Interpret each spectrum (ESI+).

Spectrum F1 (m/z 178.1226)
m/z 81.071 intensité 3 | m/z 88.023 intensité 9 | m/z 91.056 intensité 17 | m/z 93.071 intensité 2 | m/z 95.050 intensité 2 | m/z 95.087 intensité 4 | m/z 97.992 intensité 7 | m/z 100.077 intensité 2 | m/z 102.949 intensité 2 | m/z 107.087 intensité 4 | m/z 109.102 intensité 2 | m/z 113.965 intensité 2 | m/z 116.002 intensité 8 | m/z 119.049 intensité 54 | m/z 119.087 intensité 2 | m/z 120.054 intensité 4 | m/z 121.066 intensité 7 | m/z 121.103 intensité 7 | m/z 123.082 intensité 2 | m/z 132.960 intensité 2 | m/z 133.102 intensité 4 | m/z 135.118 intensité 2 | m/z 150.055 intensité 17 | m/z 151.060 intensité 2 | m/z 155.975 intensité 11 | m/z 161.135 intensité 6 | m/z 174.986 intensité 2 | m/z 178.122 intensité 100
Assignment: Losses from the precursor: C3H9N to 119.049. Composition C11H16NO+; not identified further. A better scan would help confirm this. RT = 160 s

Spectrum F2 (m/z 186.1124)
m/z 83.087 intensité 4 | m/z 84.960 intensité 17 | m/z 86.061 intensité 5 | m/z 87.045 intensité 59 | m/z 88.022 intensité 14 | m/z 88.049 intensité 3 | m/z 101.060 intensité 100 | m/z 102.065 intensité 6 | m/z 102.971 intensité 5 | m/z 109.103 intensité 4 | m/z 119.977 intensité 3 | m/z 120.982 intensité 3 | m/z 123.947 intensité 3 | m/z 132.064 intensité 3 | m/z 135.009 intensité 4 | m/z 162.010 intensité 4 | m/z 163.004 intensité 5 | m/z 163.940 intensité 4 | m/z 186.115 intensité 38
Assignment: Assigned ions: 101.060 C5H9O2+, 87.045 C4H7O2+, 86.061 C4H8NO+. Best ion formula, uncertain: C9H16NO3+. Estimated probability 0.78. RT = 163 s

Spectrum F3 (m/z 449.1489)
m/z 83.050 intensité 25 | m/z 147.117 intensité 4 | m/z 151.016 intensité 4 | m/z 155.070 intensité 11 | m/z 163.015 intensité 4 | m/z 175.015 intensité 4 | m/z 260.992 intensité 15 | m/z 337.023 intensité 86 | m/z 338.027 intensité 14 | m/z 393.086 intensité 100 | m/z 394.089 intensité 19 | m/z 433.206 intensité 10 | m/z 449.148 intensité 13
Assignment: Losses from the precursor: C4H8 to 393.086. Peaks explained: 393.086 C15H23O8P2+, 337.023 C11H15O8P2+, 260.992 C5H11O8P2+, 175.015 C6H8O4P+, 155.070 C8H11O3+, 83.050 C5H7O+. Best ion formula, uncertain: C19H31O8P2+. Estimated probability 0.72. RT = 164 s.
Ranked candidates for C19H30O8P2 [M+H]+: CC(C)(C)c1ccc(OP2(=O)OCC3(COP(=O)(O)OC3)CO2)c(C(C)(C)C)c1: 51%; something else: 49%

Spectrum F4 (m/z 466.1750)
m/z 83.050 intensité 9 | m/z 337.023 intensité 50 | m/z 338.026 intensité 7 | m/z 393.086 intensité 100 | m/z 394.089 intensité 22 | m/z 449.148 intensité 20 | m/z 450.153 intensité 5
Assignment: Losses from the precursor: NH3 to 449.148. Best ion formula, uncertain: C19H34NO8P2+. This ion alone may not settle the call. Estimated probability 0.70. RT = 164 s

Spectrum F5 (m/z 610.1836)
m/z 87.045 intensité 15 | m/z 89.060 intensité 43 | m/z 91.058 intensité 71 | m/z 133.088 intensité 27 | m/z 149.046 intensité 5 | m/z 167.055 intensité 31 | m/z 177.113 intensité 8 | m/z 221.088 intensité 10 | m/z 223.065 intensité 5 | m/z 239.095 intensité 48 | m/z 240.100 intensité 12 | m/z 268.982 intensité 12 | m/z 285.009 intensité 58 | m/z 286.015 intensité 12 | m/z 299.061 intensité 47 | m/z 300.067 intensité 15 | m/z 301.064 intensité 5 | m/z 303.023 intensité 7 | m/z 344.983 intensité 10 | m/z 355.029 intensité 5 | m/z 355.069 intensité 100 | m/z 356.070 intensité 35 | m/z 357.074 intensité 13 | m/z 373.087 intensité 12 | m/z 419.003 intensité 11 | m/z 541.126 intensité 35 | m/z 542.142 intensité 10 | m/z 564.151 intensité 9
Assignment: Likely siloxane background ion. A better scan would help confirm this. Estimated probability 0.93. RT = 164 s

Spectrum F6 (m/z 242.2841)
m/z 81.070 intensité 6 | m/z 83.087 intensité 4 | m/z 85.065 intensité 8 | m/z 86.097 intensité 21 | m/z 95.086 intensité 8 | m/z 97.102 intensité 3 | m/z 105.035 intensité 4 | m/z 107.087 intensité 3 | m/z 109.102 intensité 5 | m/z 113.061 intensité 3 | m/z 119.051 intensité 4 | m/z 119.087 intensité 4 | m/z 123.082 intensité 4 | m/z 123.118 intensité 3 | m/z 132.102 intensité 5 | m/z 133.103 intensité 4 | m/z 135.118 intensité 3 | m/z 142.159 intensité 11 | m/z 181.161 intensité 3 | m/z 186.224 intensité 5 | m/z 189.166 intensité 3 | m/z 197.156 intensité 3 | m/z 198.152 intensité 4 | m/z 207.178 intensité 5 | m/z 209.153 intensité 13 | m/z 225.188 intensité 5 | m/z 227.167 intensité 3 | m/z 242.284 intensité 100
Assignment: Peaks explained: 142.159 C9H20N+, 86.097 C5H12N+. Composition C16H36N+; not identified further. RT = 165 s

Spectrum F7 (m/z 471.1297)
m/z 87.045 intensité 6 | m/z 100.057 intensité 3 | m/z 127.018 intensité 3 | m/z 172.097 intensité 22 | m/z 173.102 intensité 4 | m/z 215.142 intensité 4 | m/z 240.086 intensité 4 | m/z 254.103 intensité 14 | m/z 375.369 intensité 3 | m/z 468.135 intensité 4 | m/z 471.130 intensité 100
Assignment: Best ion formula, uncertain: C19H30NaO8P2+. This ion alone may not settle the call. RT = 165 s

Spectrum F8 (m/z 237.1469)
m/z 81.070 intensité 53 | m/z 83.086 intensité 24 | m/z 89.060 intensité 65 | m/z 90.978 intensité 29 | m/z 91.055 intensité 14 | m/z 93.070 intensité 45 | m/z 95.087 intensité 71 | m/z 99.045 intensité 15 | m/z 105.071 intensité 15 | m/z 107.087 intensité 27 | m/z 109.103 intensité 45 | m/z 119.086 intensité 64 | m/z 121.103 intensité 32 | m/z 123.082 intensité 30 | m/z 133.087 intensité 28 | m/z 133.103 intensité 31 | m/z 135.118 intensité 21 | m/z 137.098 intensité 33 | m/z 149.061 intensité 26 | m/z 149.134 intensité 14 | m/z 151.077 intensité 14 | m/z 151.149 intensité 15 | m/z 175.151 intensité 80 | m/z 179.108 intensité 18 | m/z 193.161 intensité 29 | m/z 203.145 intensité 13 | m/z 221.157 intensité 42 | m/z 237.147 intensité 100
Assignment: Best ion formula, uncertain: C12H22NaO3+. The call may need more than this one scan. RT = 166 s

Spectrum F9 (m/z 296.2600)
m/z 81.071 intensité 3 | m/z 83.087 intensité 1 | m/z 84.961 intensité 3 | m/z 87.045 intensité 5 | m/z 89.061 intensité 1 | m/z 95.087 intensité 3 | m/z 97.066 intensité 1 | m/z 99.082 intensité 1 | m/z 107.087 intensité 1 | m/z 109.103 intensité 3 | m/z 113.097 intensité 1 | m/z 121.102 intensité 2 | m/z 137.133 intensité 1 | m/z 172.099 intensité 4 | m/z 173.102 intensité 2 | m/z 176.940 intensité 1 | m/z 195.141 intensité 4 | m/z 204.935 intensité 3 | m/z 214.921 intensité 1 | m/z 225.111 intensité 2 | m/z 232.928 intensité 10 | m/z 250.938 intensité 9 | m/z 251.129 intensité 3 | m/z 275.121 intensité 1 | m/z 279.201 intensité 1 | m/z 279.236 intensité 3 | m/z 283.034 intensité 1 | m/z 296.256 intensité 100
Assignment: Low-mass fragments fit 87.045 C4H7O2+. No formula scored well. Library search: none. RT = 167 s

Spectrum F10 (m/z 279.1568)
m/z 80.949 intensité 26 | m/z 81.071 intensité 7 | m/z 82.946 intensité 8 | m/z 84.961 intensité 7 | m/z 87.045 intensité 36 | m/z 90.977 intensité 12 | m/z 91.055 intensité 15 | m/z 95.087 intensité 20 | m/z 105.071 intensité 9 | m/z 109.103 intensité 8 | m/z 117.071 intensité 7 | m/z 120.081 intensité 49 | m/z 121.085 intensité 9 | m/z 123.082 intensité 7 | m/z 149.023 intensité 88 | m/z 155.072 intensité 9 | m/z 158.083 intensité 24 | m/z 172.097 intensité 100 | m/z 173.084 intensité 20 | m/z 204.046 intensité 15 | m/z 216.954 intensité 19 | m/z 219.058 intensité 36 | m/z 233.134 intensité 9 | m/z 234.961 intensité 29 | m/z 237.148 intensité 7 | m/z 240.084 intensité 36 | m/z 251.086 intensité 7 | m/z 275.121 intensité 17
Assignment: Low-mass fragments fit 172.097 C8H14NO3+, 120.081 C8H10N+, 87.045 C4H7O2+. No formula scored well. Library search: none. RT = 167 s

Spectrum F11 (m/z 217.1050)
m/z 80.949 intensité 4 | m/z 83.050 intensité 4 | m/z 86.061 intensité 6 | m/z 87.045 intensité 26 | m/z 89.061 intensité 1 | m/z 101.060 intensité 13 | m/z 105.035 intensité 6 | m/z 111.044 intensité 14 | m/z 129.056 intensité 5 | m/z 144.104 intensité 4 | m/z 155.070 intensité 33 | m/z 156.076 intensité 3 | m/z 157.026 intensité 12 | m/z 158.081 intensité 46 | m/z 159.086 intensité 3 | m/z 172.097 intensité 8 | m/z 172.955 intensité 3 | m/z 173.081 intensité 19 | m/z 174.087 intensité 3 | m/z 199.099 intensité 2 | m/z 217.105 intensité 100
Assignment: Low-mass fragments fit 173.081 C8H13O4+, 172.097 C8H14NO3+, 158.081 C7H12NO3+, 155.070 C8H11O3+, 86.061 C4H8NO+. No formula scored well. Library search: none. RT = 167 s

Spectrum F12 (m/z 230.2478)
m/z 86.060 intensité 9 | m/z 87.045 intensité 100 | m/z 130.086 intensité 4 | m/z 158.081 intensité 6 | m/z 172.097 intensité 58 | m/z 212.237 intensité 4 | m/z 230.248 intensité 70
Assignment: Best ion formula, uncertain: C14H32NO+. The call may need more than this one scan. Some main peaks are unassigned, so the spectrum may be mixed. RT = 167 s

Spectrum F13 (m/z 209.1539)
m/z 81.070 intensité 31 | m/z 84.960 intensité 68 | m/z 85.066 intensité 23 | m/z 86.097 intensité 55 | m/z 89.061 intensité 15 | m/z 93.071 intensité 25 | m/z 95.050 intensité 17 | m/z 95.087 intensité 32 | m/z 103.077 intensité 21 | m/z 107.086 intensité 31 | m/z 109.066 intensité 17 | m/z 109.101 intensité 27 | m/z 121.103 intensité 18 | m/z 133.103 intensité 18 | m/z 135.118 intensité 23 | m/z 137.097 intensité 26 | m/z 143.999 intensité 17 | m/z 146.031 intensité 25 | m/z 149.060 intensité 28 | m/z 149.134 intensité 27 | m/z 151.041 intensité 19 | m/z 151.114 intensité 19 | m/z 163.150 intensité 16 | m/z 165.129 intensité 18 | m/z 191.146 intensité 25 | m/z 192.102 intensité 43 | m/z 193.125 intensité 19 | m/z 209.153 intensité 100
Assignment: Low-mass fragments fit 137.097 C9H13O+, 109.101 C8H13+, 107.086 C8H11+, 86.097 C5H12N+, 81.070 C6H9+. No formula scored well. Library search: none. RT = 168 s

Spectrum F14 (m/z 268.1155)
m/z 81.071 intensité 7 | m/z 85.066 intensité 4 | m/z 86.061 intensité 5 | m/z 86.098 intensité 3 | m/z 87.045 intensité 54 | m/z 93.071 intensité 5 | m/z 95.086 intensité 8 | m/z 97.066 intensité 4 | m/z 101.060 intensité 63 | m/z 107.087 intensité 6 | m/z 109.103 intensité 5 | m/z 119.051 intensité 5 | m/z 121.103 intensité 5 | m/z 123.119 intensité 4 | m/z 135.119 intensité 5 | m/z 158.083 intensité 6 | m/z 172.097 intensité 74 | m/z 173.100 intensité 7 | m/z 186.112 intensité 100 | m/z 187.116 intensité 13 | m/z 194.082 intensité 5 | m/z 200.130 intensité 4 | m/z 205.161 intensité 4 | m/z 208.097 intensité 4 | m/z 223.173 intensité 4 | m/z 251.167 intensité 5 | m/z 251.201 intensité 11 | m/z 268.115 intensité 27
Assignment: Low-mass fragments fit 172.097 C8H14NO3+, 101.060 C5H9O2+, 95.086 C7H11+, 87.045 C4H7O2+. Tentative formulas, best first: C11H17F3NO3+ (score 0.12, explains 65%). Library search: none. RT = 168 s

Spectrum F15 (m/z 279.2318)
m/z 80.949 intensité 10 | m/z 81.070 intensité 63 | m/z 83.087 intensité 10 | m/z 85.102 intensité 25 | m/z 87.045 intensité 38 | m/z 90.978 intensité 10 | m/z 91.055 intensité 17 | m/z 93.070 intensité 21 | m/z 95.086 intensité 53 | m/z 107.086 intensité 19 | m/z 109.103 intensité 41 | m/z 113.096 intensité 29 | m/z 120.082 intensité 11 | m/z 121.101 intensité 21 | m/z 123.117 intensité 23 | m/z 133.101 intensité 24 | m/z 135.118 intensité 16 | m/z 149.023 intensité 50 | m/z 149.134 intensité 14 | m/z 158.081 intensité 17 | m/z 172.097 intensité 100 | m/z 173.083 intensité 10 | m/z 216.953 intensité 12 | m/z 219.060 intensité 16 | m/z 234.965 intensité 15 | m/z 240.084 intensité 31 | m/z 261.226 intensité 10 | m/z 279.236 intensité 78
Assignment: Low-mass fragments fit 133.101 C10H13+, 113.096 C7H13O+, 95.086 C7H11+, 87.045 C4H7O2+, 85.102 C6H13+. No formula scored well. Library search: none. RT = 168 s

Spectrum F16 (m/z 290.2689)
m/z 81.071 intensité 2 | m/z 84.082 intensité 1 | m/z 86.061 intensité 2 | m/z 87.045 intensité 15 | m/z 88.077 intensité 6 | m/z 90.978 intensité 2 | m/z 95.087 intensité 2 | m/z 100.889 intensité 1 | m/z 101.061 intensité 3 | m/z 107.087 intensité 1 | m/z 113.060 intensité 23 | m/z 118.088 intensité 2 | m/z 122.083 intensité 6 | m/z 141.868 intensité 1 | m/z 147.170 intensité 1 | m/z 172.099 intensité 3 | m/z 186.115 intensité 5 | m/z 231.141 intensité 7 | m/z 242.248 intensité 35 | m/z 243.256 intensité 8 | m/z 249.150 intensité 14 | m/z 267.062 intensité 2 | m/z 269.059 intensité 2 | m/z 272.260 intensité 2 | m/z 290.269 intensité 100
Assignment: Fragments: 242.248 C15H32NO+, 113.060 C6H9O2+, 87.045 C4H7O2+. Best ion formula, uncertain: C16H36NO3+. Estimated probability 0.81. RT = 168 s.
Ranked candidates for C16H36NO3 [M]+: dodecyl-hydroxy-bis(2-hydroxyethyl)azanium, CCCCCCCCCCCC[N+](O)(CCO)CCO: 37%; CCCCCCCCCCCC[N+](CO)(CO)CCO (in silico): 4%; something else: 59%

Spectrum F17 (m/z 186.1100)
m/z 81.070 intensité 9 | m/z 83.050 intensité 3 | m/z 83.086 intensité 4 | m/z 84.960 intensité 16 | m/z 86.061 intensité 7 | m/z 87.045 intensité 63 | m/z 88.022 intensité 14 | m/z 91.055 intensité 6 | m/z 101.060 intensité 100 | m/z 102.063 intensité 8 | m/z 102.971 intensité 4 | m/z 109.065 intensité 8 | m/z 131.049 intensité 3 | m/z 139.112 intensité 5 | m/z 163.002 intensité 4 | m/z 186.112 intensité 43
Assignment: No formula scored well. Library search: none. RT = 169 s

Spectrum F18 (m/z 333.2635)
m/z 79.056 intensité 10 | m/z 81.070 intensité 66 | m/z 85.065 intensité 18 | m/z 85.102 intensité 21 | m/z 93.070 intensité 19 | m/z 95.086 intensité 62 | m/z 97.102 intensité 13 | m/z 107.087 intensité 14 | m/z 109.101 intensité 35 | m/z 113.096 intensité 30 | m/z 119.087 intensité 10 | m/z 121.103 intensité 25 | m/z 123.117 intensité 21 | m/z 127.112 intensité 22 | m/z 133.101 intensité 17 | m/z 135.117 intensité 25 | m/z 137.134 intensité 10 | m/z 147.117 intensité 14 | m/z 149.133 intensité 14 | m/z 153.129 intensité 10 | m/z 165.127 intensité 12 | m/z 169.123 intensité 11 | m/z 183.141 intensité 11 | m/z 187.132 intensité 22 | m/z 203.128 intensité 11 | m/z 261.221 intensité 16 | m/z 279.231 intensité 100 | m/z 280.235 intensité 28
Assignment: Losses from the precursor: 3 H2O to 279.231. Assigned ions: 279.231 C18H31O2+, 95.086 C7H11+, 81.070 C6H9+. Ion C18H37O5+, likely [M+H]+ of C18H36O5; structure open. Estimated probability 0.99. RT = 169 s.
Ranked candidates for C18H36O5 [M+H]+: 9,11,12-trihydroxyoctadecanoic acid, CCCCCCC(O)C(O)CC(O)CCCCCCCC(=O)O: 9%; 10,11,12-trihydroxyoctadecanoic acid, CCCCCCC(O)C(O)C(O)CCCCCCCCC(=O)O: 6%; 9,10,12-trihydroxyoctadecanoic acid, CCCCCCC(O)CC(O)C(O)CCCCCCCC(=O)O: 5%; something else: 80%

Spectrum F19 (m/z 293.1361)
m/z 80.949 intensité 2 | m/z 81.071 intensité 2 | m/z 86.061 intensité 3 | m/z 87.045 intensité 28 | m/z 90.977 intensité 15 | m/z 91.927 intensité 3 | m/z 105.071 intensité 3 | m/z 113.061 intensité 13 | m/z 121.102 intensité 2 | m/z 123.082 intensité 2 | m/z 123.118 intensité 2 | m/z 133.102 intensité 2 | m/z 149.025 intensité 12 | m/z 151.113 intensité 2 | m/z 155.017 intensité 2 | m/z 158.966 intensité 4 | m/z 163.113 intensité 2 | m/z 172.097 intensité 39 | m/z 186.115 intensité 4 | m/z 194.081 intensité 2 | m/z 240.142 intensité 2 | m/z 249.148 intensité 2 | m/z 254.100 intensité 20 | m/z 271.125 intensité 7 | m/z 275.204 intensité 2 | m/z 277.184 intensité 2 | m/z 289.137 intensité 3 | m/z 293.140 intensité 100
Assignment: Low-mass fragments fit 172.097 C8H14NO3+, 133.102 C10H13+. No formula scored well. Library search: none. RT = 171 s

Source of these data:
Mass spectrometer: Q-Exactive
Preparation in this study: Methanol extracts of Rothia isolates analysed by non-targeted LC-MS/MS on a Q-Exactive.
Run type: medium control
Extract: methanol
Title: Rothia Isolates
Keywords: Metabolic profile, Rothia, Valinomycin, non-targeted LC-MS/MS
Repository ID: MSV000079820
